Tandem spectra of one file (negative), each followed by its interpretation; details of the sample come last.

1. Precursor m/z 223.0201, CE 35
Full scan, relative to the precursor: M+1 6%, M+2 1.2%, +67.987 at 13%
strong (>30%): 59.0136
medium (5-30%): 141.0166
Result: Likely salt cluster ion: C6H9O6Na2-. tR 7.6 min.

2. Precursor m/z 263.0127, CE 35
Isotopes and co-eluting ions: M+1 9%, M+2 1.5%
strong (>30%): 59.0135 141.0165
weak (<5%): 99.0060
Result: Likely salt cluster ion: C6H10O7Na3-. tR 7.6 min.

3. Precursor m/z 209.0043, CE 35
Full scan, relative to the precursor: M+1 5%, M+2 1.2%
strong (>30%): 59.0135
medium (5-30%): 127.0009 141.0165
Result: Likely salt cluster ion: C5H7O6Na2-. tR 7.6 min.

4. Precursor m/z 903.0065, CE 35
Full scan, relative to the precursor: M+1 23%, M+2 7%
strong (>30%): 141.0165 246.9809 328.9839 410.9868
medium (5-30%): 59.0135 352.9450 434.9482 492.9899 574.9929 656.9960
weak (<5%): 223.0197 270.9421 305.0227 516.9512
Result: Likely salt cluster ion: C20H33O24Na9K-. tR 7.6 min.

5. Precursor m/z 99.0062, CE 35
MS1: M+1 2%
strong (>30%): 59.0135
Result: Likely salt cluster ion: C2H4O3Na-. A better scan would help confirm this. tR 7.6 min.

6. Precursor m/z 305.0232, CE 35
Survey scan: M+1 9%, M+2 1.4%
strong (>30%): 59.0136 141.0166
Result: Likely salt cluster ion: C8H12O8Na3-. tR 7.6 min.

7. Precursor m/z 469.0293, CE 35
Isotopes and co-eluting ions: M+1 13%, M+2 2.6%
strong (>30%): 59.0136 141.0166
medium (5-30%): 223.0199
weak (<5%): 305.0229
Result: Likely salt cluster ion: C12H18O12Na5-. tR 7.6 min.

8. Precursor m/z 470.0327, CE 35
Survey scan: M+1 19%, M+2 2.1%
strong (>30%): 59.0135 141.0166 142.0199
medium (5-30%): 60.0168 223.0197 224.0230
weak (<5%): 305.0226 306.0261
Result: Likely magnesium adduct ion: MgC18H15O12Na-. tR 7.6 min.

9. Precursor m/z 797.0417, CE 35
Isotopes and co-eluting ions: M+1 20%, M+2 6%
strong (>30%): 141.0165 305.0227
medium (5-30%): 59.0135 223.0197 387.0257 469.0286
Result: Likely salt cluster ion: C20H30O20Na9-. tR 7.6 min.

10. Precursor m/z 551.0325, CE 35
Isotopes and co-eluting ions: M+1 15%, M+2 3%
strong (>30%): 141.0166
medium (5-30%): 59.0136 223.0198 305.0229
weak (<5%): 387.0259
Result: Likely salt cluster ion: C14H21O14Na6-. tR 7.6 min.

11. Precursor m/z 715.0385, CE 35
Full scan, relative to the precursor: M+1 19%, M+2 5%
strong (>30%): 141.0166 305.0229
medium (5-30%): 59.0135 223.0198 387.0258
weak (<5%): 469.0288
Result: Likely salt cluster ion: C18H27O18Na8-. tR 7.6 min.

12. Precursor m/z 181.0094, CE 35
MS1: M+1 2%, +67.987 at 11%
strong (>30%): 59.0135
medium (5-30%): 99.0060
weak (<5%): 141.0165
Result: Likely salt cluster ion: C4H7O5Na2-. tR 7.6 min.

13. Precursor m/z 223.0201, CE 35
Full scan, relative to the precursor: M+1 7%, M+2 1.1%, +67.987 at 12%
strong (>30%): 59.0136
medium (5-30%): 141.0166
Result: Likely salt cluster ion: C6H9O6Na2-. tR 7.7 min.

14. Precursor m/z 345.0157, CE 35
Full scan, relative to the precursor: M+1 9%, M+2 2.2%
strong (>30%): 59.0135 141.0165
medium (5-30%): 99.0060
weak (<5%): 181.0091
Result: Likely salt cluster ion: C8H13O9Na4-. tR 7.7 min.

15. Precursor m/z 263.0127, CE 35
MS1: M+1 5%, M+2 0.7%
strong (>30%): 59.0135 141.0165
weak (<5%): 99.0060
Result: Likely salt cluster ion: C6H10O7Na3-. tR 7.7 min.

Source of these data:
Species: Vibrio cholerae
Acquired on: Thermo Fusion Orbitrap
Study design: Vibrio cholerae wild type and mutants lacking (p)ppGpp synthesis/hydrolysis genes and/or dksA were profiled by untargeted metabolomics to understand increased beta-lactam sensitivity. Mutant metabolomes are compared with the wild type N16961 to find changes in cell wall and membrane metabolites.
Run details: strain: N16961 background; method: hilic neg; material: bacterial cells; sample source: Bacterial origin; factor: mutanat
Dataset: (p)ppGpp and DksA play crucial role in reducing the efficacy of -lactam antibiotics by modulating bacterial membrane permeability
